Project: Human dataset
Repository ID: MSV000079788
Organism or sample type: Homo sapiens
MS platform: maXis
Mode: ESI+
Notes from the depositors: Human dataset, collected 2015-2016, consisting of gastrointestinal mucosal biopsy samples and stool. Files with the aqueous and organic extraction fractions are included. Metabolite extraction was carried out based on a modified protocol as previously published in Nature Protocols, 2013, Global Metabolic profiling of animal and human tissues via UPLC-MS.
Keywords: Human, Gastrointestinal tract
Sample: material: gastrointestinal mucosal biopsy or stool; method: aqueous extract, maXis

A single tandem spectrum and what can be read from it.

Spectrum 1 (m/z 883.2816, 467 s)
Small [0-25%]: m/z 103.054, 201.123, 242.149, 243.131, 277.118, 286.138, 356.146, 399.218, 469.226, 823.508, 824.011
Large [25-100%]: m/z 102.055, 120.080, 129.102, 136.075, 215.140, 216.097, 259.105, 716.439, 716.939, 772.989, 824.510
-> Small ions: 103.054 C8H7+, 102.055 C4H8NO2+.
